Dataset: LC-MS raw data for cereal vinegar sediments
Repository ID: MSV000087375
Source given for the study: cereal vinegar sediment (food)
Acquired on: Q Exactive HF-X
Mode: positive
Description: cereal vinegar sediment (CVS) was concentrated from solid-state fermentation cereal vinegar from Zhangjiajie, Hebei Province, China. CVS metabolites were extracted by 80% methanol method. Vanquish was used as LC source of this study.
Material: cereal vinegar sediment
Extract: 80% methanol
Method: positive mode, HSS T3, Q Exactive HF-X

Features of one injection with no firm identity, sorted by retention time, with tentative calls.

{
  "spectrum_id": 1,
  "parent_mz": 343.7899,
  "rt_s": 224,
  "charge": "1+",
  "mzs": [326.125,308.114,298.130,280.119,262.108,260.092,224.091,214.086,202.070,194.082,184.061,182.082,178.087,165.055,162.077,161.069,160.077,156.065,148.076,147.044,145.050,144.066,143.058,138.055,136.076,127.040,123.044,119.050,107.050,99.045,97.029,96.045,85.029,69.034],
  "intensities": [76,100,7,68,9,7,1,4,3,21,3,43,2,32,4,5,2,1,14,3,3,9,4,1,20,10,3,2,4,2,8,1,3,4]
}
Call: By mass alone: 136.076 C8H10NO+, 127.040 C6H7O3+, 97.029 C5H5O2+. Often a marker: 136.076 (tyrosine immonium); isomers are possible. No confident formula. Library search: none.

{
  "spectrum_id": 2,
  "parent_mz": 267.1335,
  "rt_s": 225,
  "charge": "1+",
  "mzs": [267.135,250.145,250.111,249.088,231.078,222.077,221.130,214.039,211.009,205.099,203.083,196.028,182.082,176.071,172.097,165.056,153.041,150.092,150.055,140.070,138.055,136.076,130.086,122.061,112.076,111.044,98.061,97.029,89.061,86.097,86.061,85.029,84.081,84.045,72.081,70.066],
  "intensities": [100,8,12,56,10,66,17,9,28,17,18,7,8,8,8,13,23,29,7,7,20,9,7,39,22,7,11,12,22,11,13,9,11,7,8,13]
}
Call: Best ion formula, uncertain: C13H19N2O4+.
Assigned peaks: 70.066 C4H8N+ (C9H11NO4 lost); 72.081 C4H10N+ (C9H9NO4 lost); 84.045 C4H6NO+ (C9H13NO3 lost); 84.081 C5H10N+ (C8H9NO4 lost); 85.029 C4H5O2+ (C9H14N2O2 lost); 86.061 C4H8NO+ (C9H11NO3 lost); 86.097 C5H12N+ (C8H7NO4 lost); 89.061 C4H9O2+ (C9H10N2O2 lost); 97.029 C5H5O2+ (C8H14N2O2 lost); 98.061 C5H8NO+ (C8H11NO3 lost); 111.044 C6H7O2+ (C7H12N2O2 lost); 112.076 C6H10NO+ (C7H9NO3 lost); 122.061 C7H8NO+ (C6H11NO3 lost); 130.086 C6H12NO2+ (C7H7NO2 lost); 136.076 C8H10NO+ (C5H9NO3 lost); 138.055 C7H8NO2+ (C6H11NO2 lost); 140.070 C7H10NO2+ (C6H9NO2 lost); 150.055 C8H8NO2+ (C5H11NO2 lost); 150.092 C9H12NO+ (C4H7NO3 lost); 165.056 C9H9O3+ (C4H10N2O lost); 172.097 C8H14NO3+ (C5H5NO lost); 176.071 C10H10NO2+ (C3H9NO2 lost); 182.082 C9H12NO3+ (C4H7NO lost); 203.083 C11H11N2O2+ (C2H8O2 lost); 205.099 C11H13N2O2+ (C2H6O2 lost); 221.130 C12H17N2O2+ (CH2O2 lost); 222.077 C11H12NO4+ (C2H7N lost); 267.135 C13H19N2O4+ (precursor)

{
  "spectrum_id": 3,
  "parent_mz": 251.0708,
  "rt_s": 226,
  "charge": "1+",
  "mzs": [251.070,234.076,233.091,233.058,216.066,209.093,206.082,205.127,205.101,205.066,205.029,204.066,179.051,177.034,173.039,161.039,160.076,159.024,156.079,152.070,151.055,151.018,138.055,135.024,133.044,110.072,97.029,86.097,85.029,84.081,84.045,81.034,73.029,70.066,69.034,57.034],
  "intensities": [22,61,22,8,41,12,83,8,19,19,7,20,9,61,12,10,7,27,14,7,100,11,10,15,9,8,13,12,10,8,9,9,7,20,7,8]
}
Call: Losses from the precursor: CH2O2 to 205.066. By mass alone: 110.072 C5H8N3+, 97.029 C5H5O2+, 86.097 C5H12N+, 85.029 C4H5O2+, 84.081 C5H10N+, 84.045 C4H6NO+, 81.034 C5H5O+, 73.029 C3H5O2+, 70.066 C4H8N+, 69.034 C4H5O+, 57.034 C3H5O+. Often a marker: 70.066 (proline immonium); isomers are possible. No confident formula. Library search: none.

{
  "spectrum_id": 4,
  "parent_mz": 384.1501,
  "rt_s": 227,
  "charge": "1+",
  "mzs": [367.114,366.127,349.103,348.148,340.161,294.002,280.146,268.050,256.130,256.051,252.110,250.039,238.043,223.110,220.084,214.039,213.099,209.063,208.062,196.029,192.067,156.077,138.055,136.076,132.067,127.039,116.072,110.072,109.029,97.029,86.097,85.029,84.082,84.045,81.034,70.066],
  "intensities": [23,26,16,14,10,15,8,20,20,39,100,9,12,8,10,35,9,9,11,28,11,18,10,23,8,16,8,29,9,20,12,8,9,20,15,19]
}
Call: Losses from the precursor: CO2 to 340.161, C5H8O4 to 252.110. By mass alone: 156.077 C6H10N3O2+, 136.076 C8H10NO+, 132.067 C5H10NO3+, 127.039 C6H7O3+, 110.072 C5H8N3+, 109.029 C6H5O2+, 97.029 C5H5O2+, 86.097 C5H12N+, 85.029 C4H5O2+, 84.045 C4H6NO+, 81.034 C5H5O+, 70.066 C4H8N+. Often a marker: 136.076 (tyrosine immonium), 110.072 (histidine immonium), 84.045 (glutamate or glutamine fragment); isomers are possible. No confident formula. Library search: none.

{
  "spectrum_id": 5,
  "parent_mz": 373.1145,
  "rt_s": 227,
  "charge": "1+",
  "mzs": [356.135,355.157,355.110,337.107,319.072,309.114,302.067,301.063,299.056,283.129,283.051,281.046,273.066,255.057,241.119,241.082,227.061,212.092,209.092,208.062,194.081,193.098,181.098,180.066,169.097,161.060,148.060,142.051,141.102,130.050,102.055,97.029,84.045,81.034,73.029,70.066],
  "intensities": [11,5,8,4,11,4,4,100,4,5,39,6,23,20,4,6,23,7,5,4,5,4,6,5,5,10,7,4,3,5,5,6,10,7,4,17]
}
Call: By mass alone: 130.050 C5H8NO3+, 97.029 C5H5O2+, 84.045 C4H6NO+, 81.034 C5H5O+, 70.066 C4H8N+. Often a marker: 70.066 (proline immonium); isomers are possible. No confident formula. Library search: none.

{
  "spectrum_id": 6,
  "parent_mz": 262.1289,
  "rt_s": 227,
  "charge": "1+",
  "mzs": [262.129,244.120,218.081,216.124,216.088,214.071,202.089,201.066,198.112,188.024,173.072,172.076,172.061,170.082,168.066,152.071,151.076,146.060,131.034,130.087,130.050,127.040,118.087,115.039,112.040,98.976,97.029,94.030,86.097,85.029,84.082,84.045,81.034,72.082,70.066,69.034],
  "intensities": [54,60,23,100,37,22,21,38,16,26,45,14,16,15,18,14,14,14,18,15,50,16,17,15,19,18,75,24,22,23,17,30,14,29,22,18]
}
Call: Best ion formula, uncertain: C11H20NO6+. Class: Carboxylic acids and derivatives.
Assigned peaks: 69.034 C4H5O+ (C7H15NO5 lost); 70.066 C4H8N+ (C7H12O6 lost); 72.082 C4H10N+ (C7H10O6 lost); 81.034 C5H5O+ (C6H15NO5 lost); 84.045 C4H6NO+ (C7H14O5 lost); 84.082 C5H10N+ (C6H10O6 lost); 85.029 C4H5O2+ (C7H15NO4 lost); 86.097 C5H12N+ (C6H8O6 lost); 94.030 C5H4NO+ (C6H16O5 lost); 97.029 C5H5O2+ (C6H15NO4 lost); 112.040 C5H6NO2+ (C6H14O4 lost); 115.039 C5H7O3+ (C6H13NO3 lost); 118.087 C5H12NO2+ (C6H8O4 lost); 127.040 C6H7O3+ (C5H13NO3 lost); 130.050 C5H8NO3+ (C6H12O3 lost); 130.087 C6H12NO2+ (C5H8O4 lost); 131.034 C5H7O4+ (C6H13NO2 lost); 151.076 C9H11O2+ (C2H9NO4 lost); 152.071 C8H10NO2+ (C3H10O4 lost); 168.066 C8H10NO3+ (C3H10O3 lost); 170.082 C8H12NO3+ (C3H8O3 lost); 172.061 C7H10NO4+ (C4H10O2 lost); 172.076 C11H10NO+ (H10O5 lost); 198.112 C10H16NO3+ (CH2O2 + H2O lost); 216.088 C9H14NO5+ (C2H6O lost); 216.124 C10H18NO4+ (CH2O2 lost); 262.129 C11H20NO6+ (precursor)

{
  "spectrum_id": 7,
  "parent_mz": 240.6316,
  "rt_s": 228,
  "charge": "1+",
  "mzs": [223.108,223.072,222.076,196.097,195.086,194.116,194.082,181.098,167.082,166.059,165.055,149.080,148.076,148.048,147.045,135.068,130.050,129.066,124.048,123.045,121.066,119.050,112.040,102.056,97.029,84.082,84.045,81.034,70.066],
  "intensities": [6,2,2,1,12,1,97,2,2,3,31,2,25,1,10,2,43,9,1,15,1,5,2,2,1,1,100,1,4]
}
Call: No confident formula. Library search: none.

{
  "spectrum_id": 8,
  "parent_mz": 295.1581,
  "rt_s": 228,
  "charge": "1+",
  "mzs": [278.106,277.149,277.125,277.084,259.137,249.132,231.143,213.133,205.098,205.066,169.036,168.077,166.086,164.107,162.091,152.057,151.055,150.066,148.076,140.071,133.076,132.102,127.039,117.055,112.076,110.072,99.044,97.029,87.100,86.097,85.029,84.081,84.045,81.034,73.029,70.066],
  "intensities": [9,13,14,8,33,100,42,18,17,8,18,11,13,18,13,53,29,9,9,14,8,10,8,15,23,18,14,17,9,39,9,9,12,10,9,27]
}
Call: Losses from the precursor: H2O to 277.149, 2 H2O to 259.137, CH2O2 + H2O to 231.143. By mass alone: 117.055 C5H9O3+, 112.076 C6H10NO+, 110.072 C5H8N3+, 86.097 C5H12N+, 85.029 C4H5O2+, 84.081 C5H10N+, 84.045 C4H6NO+, 81.034 C5H5O+, 73.029 C3H5O2+, 70.066 C4H8N+. Often a marker: 110.072 (histidine immonium), 86.097 (leucine or isoleucine immonium), 70.066 (proline immonium); isomers are possible. No confident formula. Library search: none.

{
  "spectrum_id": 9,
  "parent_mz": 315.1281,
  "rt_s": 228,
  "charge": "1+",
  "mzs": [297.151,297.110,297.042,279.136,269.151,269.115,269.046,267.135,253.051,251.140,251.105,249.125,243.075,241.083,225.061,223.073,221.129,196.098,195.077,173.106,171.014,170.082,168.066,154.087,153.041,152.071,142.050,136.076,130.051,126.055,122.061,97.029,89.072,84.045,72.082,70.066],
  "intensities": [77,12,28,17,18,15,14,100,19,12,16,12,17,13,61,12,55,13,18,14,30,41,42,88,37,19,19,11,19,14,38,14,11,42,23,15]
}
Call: By mass alone: 142.050 C6H8NO3+, 136.076 C8H10NO+, 130.051 C5H8NO3+, 126.055 C6H8NO2+, 122.061 C7H8NO+, 97.029 C5H5O2+, 89.072 C3H9N2O+, 84.045 C4H6NO+, 72.082 C4H10N+, 70.066 C4H8N+. Often a marker: 84.045 (glutamate or glutamine fragment); isomers are possible. No confident formula. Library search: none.

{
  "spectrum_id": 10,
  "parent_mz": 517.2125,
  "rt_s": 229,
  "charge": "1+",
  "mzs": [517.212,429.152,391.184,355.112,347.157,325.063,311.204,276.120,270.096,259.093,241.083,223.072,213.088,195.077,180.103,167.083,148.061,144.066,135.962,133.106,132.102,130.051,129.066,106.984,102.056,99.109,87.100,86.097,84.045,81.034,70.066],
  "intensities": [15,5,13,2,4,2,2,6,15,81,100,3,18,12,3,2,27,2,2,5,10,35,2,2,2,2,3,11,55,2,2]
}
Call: By mass alone: 132.102 C6H14NO2+, 130.051 C5H8NO3+, 86.097 C5H12N+, 84.045 C4H6NO+. Often a marker: 84.045 (glutamate or glutamine fragment); isomers are possible. No confident formula. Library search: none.

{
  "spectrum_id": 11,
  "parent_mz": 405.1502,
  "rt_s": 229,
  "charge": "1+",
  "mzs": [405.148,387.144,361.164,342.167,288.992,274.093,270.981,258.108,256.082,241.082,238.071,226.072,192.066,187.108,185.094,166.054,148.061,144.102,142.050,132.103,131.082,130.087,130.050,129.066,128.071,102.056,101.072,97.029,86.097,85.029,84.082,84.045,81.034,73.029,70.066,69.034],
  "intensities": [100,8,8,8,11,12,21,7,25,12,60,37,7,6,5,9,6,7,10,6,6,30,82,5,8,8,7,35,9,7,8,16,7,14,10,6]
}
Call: By mass alone: 148.061 C5H10NO4+, 144.102 C7H14NO2+, 142.050 C6H8NO3+, 132.103 C6H14NO2+, 131.082 C5H11N2O2+, 130.087 C6H12NO2+, 130.050 C5H8NO3+, 129.066 C5H9N2O2+, 102.056 C4H8NO2+, 101.072 C4H9N2O+, 97.029 C5H5O2+, 86.097 C5H12N+, 85.029 C4H5O2+, 84.082 C5H10N+, 84.045 C4H6NO+, 81.034 C5H5O+, 73.029 C3H5O2+, 70.066 C4H8N+, 69.034 C4H5O+. Often a marker: 84.045 (glutamate or glutamine fragment); isomers are possible. No confident formula. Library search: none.

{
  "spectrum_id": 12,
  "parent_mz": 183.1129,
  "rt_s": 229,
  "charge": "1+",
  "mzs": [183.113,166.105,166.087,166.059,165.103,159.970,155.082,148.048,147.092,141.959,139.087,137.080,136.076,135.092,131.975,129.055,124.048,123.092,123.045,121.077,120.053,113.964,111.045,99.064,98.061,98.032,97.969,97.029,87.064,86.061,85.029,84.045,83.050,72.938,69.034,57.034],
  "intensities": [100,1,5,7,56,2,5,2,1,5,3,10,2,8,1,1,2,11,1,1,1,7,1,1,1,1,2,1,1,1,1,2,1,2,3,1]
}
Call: Likely formula C9H14N2O2 ([M+H]+, ion C9H15N2O2+).
Assigned peaks: 69.034 C4H5O+ (C5H10N2O lost); 123.092 C7H11N2+ (C2H4O2 lost); 135.092 C8H11N2+ (CH4O2 lost); 155.082 C7H11N2O2+ (C2H4 lost); 165.103 C9H13N2O+ (H2O lost); 166.087 C9H12NO2+ (NH3 lost); 183.113 C9H15N2O2+ (precursor)

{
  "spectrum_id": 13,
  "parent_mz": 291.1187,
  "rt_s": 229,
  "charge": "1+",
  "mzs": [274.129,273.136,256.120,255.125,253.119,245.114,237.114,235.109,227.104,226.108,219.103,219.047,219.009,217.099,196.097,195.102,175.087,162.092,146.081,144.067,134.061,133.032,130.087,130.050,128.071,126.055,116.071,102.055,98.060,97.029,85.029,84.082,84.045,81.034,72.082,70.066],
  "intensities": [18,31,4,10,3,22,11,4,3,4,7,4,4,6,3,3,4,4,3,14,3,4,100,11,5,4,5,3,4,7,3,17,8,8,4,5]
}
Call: Likely formula C11H18N2O7 ([M+H]+, ion C11H19N2O7+).
Assigned peaks: 70.066 C4H8N+; 81.034 C5H5O+; 84.045 C4H6NO+; 84.082 C5H10N+; 97.029 C5H5O2+ (C6H14N2O5 lost); 116.071 C5H10NO2+ (C6H9NO5 lost); 126.055 C6H8NO2+ (C5H11NO5 lost); 128.071 C6H10NO2+ (C5H9NO5 lost); 130.050 C5H8NO3+ (C6H11NO4 lost); 130.087 C6H12NO2+ (C5H7NO5 lost); 144.067 C6H10NO3+ (C5H9NO4 lost); 162.092 C10H12NO+ (CH7NO6 lost); 175.087 C10H11N2O+ (CH8O6 lost); 245.114 C10H17N2O5+ (CH2O2 lost)

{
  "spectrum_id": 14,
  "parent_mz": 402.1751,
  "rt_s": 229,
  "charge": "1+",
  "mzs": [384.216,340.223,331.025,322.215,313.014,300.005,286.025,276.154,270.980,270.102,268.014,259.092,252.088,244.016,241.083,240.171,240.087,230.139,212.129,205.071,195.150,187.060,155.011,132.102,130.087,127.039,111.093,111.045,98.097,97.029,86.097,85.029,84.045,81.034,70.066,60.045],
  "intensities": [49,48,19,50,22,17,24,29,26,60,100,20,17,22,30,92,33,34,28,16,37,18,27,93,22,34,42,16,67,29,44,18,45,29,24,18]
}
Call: By mass alone: 132.102 C6H14NO2+, 130.087 C6H12NO2+, 127.039 C6H7O3+, 111.093 C6H11N2+, 111.045 C6H7O2+, 98.097 C6H12N+, 97.029 C5H5O2+, 86.097 C5H12N+, 85.029 C4H5O2+, 84.045 C4H6NO+, 81.034 C5H5O+, 70.066 C4H8N+, 60.045 C2H6NO+. Often a marker: 86.097 (leucine or isoleucine immonium), 84.045 (glutamate or glutamine fragment), 70.066 (proline immonium); isomers are possible. No confident formula. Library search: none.

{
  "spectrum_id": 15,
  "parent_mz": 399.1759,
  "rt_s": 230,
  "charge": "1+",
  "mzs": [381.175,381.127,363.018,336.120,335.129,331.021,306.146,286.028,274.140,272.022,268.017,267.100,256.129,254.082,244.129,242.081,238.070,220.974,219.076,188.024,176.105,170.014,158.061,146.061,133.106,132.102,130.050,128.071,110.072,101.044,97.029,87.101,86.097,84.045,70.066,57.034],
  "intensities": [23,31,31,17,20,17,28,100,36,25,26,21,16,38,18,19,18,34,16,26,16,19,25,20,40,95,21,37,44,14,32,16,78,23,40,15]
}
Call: By mass alone: 132.102 C6H14NO2+, 130.050 C5H8NO3+, 128.071 C6H10NO2+, 110.072 C5H8N3+, 97.029 C5H5O2+, 86.097 C5H12N+, 84.045 C4H6NO+, 70.066 C4H8N+. Often a marker: 110.072 (histidine immonium), 86.097 (leucine or isoleucine immonium), 84.045 (glutamate or glutamine fragment); isomers are possible. No confident formula. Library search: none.

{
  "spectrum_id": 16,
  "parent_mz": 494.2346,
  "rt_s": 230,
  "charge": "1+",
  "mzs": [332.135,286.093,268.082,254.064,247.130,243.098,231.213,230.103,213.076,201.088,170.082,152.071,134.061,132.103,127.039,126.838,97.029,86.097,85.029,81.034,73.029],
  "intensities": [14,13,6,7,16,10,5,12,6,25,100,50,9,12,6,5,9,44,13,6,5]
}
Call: By mass alone: 170.082 C8H12NO3+, 152.071 C8H10NO2+, 132.103 C6H14NO2+, 127.039 C6H7O3+, 97.029 C5H5O2+, 86.097 C5H12N+, 85.029 C4H5O2+, 81.034 C5H5O+. Often a marker: 86.097 (leucine or isoleucine immonium); isomers are possible. Ranked ion formulas (unconfirmed): C20H36N3O11+ 0.18. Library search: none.
